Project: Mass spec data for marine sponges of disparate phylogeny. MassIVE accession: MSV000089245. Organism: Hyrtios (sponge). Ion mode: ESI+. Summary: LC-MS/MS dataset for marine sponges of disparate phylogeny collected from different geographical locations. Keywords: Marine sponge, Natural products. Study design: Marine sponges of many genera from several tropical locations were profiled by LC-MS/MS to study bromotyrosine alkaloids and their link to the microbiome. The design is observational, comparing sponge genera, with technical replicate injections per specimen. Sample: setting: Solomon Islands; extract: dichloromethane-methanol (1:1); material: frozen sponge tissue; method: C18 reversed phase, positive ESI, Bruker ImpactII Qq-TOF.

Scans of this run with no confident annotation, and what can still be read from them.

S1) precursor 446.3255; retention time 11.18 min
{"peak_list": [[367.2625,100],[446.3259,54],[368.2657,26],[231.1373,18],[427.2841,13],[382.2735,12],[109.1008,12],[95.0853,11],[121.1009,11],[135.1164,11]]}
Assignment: Ion formula probably C27H44NO4+. Confidence 0.86.
Fragment ions: 95.0853 C7H11+; 109.1008 C8H13+; 121.1009 C9H13+; 135.1164 C10H15+; 231.1373 C15H19O2+; 367.2625 C25H35O2+ loss of C2H9NO2; 382.2735 C25H36NO2+ loss of C2H8O2; 446.3259 precursor
Chance of each structure for C27H40O4 [M+NH4]+: CC(=O)OC1CC2C3(C)CCCC(C)(C)C3CCC2(C)C2CC=C(C=O)C(C=O)C12C: 0.47; CC(=O)OC1CC2C3(C)CCCC(C)(C)C3CCC2(C)C2CC=C3C(=O)OCC3C12C: 0.07; CC(=O)OC1CC2C3(C)CCCC(C)(C)C3CCC2(C)C2CCC3=C(COC3=O)C12C: 0.03; something else: 0.43

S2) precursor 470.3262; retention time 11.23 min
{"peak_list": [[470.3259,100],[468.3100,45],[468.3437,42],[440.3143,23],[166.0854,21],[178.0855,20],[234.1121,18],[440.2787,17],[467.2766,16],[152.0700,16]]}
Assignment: Ion formula probably C29H44NO4+. Confidence 0.61.
Fragment ions: 152.0700 C8H10NO2+; 166.0854 C9H12NO2+; 178.0855 C10H12NO2+; 234.1121 C13H16NO3+; 440.2787 C27H38NO4+ loss of C2H6; 440.3143 C28H42NO3+ loss of CH2O; 470.3259 precursor

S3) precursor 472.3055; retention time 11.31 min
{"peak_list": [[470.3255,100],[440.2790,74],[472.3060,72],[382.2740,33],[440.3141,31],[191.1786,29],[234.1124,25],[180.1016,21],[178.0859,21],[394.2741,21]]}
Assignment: C28H42NO5+; most likely C28H41NO5 as [M+H]+. No structure assigned. Confidence 0.76.
Fragment ions: 178.0859 C10H12NO2+; 180.1016 C10H14NO2+; 234.1124 C13H16NO3+; 382.2740 C25H36NO2+ loss of C3H6O3; 394.2741 C26H36NO2+ loss of C2H6O3; 440.2790 C27H38NO4+ loss of CH4O; 472.3060 precursor

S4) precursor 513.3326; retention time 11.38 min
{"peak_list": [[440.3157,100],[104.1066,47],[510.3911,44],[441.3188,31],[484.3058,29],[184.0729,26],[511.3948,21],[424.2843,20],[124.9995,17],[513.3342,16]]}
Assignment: Ion formula probably C30H45N2O5+. This ion alone may not settle the call. Confidence 0.69.
Fragment ions: 104.1066 C5H14NO+; 184.0729 C9H12O4+•; 424.2843 C27H38NO3+ loss of C3H7NO2; 440.3157 C28H42NO3+ loss of C2H3NO2; 484.3058 C29H42NO5+ loss of CH3N; 513.3342 precursor

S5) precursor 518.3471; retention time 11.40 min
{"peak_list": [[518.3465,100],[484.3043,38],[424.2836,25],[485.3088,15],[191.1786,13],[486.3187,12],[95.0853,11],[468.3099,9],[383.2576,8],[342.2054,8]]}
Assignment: C30H48NO6+; most likely C30H47NO6 as [M+H]+. No structure assigned. Confidence 0.83.
Fragment ions: 95.0853 C7H11+; 342.2054 C21H28NO3+; 383.2576 C25H35O3+; 424.2836 C27H38NO3+ loss of C3H10O3; 468.3099 C29H42NO4+ loss of CH6O2; 484.3043 C29H42NO5+ loss of CH6O; 486.3187 C29H44NO5+ loss of CH4O; 518.3465 precursor

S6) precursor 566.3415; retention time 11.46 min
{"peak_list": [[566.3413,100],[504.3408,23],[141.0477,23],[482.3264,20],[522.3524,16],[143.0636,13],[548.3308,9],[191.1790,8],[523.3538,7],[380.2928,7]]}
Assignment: Neutral losses: H2O to 548.3308, CO2 to 522.3524.

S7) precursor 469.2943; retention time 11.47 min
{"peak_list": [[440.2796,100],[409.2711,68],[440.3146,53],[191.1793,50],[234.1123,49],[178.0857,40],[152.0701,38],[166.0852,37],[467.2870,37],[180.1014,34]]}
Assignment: Neutral losses: C2H4O2 to 409.2711.

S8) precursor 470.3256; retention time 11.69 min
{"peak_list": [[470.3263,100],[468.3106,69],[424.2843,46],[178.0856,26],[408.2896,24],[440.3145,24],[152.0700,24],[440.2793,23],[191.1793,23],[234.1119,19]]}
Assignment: C29H44NO4+; most likely C29H43NO4 as [M+H]+. No structure assigned. Confidence 0.75.
Fragment ions: 152.0700 C8H10NO2+; 178.0856 C10H12NO2+; 234.1119 C13H16NO3+; 408.2896 C27H38NO2+ loss of C2H6O2; 424.2843 C27H38NO3+ loss of C2H6O; 440.2793 C27H38NO4+ loss of C2H6; 440.3145 C28H42NO3+ loss of CH2O; 470.3263 precursor

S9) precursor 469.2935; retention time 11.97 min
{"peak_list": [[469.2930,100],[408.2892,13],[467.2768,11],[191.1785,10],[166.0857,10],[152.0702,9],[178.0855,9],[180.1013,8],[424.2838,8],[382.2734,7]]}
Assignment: Not annotated.

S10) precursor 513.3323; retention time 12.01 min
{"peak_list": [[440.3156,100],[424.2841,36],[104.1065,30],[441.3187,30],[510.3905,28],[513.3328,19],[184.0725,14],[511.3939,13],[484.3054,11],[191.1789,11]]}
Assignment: Fragments with one fitting formula: 104.1065 C5H14NO+.

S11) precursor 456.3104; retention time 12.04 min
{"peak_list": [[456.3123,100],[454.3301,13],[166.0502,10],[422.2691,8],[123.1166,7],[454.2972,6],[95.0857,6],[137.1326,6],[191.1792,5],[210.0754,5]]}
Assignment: Ion formula probably C28H42NO4+. May be an in-source fragment. Confidence 0.63.
Fragment ions: 95.0857 C7H11+; 123.1166 C9H15+; 137.1326 C10H17+; 166.0502 C8H8NO3+; 210.0754 C10H12NO4+; 422.2691 C27H36NO3+ loss of CH6O; 456.3123 precursor

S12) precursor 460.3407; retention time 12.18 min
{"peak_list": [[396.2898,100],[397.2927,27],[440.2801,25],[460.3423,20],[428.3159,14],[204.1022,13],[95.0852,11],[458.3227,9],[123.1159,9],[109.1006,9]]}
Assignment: C28H46NO4+; most likely C28H45NO4 as [M+H]+. No structure assigned. Class: Steroids and steroid derivatives. Confidence 0.84.
Fragment ions: 95.0852 C7H11+; 109.1006 C8H13+; 123.1159 C9H15+; 204.1022 C12H14NO2+; 396.2898 C26H38NO2+ loss of C2H8O2; 428.3159 C27H42NO3+ loss of CH4O; 460.3423 precursor

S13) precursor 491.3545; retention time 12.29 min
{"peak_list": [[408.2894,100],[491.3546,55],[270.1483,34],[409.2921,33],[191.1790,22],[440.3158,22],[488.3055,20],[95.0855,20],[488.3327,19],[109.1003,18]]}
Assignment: Fragments with one fitting formula: 109.1003 C8H13+, 95.0855 C7H11+.

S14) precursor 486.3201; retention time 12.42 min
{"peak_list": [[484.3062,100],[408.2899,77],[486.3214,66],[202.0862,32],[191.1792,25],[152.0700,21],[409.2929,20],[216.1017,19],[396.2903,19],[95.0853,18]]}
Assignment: C29H44NO5+; most likely C29H43NO5 as [M+H]+. No structure assigned. Confidence 0.98.
Fragment ions: 95.0853 C7H11+; 152.0700 C8H10NO2+; 202.0862 C12H12NO2+; 216.1017 C13H14NO2+; 396.2903 C26H38NO2+ loss of C3H6O3; 408.2899 C27H38NO2+ loss of C2H6O3; 486.3214 precursor

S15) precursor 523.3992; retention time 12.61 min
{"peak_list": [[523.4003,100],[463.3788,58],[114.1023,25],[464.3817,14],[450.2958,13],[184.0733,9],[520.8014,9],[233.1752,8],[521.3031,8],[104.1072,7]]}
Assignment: Ion formula probably C31H55O6+. This ion alone may not settle the call.

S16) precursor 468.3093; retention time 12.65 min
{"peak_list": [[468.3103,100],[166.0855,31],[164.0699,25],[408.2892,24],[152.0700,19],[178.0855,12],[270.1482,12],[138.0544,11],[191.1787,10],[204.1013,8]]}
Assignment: C29H42NO4+; most likely C29H41NO4 as [M+H]+. No structure assigned. Class: Prenol lipids. Confidence 0.76.
Fragment ions: 138.0544 C7H8NO2+; 152.0700 C8H10NO2+; 164.0699 C9H10NO2+; 166.0855 C9H12NO2+; 178.0855 C10H12NO2+; 204.1013 C12H14NO2+; 270.1482 C17H20NO2+; 408.2892 C27H38NO2+ loss of C2H4O2; 468.3103 precursor

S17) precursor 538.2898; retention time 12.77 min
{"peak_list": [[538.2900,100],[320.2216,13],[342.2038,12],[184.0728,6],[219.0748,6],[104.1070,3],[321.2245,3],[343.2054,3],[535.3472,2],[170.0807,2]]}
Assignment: Fragments with one fitting formula: 104.1070 C5H14NO+. Candidate ion formulas, none certain: C30H40N3O6+ (score 0.12, explains 85%).

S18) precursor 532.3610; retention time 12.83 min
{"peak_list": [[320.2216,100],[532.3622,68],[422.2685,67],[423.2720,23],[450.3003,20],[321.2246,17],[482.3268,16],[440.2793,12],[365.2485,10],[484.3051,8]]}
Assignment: Unknown.

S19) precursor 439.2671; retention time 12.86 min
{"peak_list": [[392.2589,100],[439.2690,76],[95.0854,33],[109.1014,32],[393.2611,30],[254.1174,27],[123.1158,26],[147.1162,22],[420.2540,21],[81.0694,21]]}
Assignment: Fragments with one fitting formula: 147.1162 C11H15+, 123.1158 C9H15+, 109.1014 C8H13+, 95.0854 C7H11+, 81.0694 C6H9+.

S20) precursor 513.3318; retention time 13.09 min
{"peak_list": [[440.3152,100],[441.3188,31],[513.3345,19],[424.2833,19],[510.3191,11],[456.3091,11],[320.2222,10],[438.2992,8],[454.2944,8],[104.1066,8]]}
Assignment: Fragments with one fitting formula: 104.1066 C5H14NO+.

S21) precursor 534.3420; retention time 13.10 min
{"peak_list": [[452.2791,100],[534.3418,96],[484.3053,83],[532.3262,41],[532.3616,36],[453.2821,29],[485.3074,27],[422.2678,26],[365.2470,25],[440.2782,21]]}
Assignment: C30H48NO7+; most likely C30H47NO7 as [M+H]+. No structure assigned. Confidence 0.88.
Fragment ions: 422.2678 C27H36NO3+; 440.2782 C27H38NO4+ loss of C3H10O3; 452.2791 C28H38NO4+ loss of C2H10O3; 484.3053 C29H42NO5+ loss of CH6O2; 534.3418 precursor

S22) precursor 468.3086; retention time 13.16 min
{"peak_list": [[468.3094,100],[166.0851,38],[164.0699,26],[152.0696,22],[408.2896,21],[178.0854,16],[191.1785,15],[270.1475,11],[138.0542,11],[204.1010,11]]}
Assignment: C29H42NO4+; most likely C29H41NO4 as [M+H]+. No structure assigned. Class: Prenol lipids. Confidence 0.76.
Fragment ions: 138.0542 C7H8NO2+; 152.0696 C8H10NO2+; 164.0699 C9H10NO2+; 166.0851 C9H12NO2+; 178.0854 C10H12NO2+; 204.1010 C12H14NO2+; 270.1475 C17H20NO2+; 408.2896 C27H38NO2+ loss of C2H4O2; 468.3094 precursor

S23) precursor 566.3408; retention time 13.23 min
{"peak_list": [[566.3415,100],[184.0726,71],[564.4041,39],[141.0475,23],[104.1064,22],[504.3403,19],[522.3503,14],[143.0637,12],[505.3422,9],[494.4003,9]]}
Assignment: Neutral losses: CO2 to 522.3503. Fragments with one fitting formula: 104.1064 C5H14NO+.

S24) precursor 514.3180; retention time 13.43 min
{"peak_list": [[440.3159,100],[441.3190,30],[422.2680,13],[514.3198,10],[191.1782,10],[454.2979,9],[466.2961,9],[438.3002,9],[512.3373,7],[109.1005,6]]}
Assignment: Neutral losses: C2H2O3 to 440.3159. Fragments with one fitting formula: 109.1005 C8H13+. Candidate ion formulas, none certain: C27H48NO6S+ (score 0.21, explains 89%).

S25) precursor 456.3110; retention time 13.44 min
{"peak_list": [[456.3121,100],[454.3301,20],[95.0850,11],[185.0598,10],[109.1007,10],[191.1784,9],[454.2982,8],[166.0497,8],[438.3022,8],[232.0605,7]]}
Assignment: Ion formula probably C28H42NO4+. Confidence 0.63.
Fragment ions: 95.0850 C7H11+; 109.1007 C8H13+; 166.0497 C8H8NO3+; 185.0598 C12H9O2+; 232.0605 C12H10NO4+; 456.3121 precursor

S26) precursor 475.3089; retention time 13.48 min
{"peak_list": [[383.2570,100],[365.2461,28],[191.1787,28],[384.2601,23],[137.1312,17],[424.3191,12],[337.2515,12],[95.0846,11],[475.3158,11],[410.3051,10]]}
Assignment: Fragments with one fitting formula: 95.0846 C7H11+.

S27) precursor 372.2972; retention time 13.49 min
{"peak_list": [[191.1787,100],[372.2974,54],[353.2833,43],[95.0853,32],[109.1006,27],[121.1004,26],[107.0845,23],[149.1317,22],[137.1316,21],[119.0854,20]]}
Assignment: Fragments with one fitting formula: 149.1317 C11H17+, 137.1316 C10H17+, 121.1004 C9H13+, 119.0854 C9H11+, 109.1006 C8H13+, 107.0845 C8H11+, 95.0853 C7H11+.

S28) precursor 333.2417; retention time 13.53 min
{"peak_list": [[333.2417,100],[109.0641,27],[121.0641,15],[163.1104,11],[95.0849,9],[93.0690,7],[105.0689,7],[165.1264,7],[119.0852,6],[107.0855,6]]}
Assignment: C21H33O3+; most likely C21H32O3 as [M+H]+. No structure assigned. Confidence 0.71.
Fragment ions: 93.0690 C7H9+; 95.0849 C7H11+; 105.0689 C8H9+; 107.0855 C8H11+; 109.0641 C7H9O+; 119.0852 C9H11+; 121.0641 C8H9O+; 163.1104 C11H15O+; 165.1264 C11H17O+; 333.2417 precursor

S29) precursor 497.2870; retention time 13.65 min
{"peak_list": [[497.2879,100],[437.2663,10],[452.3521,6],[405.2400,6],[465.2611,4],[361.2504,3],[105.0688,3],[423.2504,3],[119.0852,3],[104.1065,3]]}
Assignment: Ion formula probably C28H42NaO6+. Confidence 0.86.
Fragment ions: 105.0688 C8H9+; 119.0852 C9H11+; 437.2663 C26H38NaO4+ loss of C2H4O2; 465.2611 C27H38NaO5+ loss of CH4O; 497.2879 precursor

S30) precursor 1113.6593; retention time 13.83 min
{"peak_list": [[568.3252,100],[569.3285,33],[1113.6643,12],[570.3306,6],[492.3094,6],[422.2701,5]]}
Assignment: Ion formula probably C62H94N2NaO14+. This ion alone may not settle the call. Much of the strong signal is not assigned to this ion.

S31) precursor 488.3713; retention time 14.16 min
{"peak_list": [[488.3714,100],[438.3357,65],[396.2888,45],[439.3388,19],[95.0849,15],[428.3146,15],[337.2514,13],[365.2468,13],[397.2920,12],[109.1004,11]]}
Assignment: C30H50NO4+; most likely C30H49NO4 as [M+H]+. No structure assigned. Confidence 0.85.
Fragment ions: 95.0849 C7H11+; 109.1004 C8H13+; 428.3146 C27H42NO3+ loss of C3H8O; 438.3357 C29H44NO2+ loss of CH6O2; 488.3714 precursor

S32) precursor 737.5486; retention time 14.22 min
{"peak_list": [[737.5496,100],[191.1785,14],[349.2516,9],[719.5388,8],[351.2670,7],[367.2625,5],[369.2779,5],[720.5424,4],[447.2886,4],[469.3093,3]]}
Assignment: Ion formula probably C50H73O4+. Confidence 0.77.
Fragment ions: 349.2516 C25H33O+; 351.2670 C25H35O+; 367.2625 C25H35O2+; 369.2779 C25H37O2+; 447.2886 C30H39O3+; 469.3093 C33H41O2+; 719.5388 C50H71O3+ loss of H2O; 720.5424 C50H72O3+•; 737.5496 precursor

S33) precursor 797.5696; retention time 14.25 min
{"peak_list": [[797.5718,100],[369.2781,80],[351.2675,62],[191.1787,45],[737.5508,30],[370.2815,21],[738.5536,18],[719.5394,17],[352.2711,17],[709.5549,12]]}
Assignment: Unknown.

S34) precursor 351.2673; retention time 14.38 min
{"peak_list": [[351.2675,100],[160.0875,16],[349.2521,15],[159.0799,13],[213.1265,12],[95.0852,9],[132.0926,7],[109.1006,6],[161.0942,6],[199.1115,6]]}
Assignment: Ion formula probably C25H35O+. Confidence 0.78.
Fragment ions: 95.0852 C7H11+; 109.1006 C8H13+; 132.0926 C10H12+•; 159.0799 C11H11O+; 160.0875 C11H12O+•; 199.1115 C14H15O+; 213.1265 C15H17O+; 351.2675 precursor
Chance of each structure for C25H36O2 [M+H-H2O]+: CC1(C)CCCC2(C)C1CCC1(C)C2CC(O)C2(C)c3cocc3C=CC12: 0.12; CC1(C)CCCC2(C)C1CCC1(C)C2CC(O)C2(C)c3occc3C=CC12 (in silico): 0.03; something else: 0.85
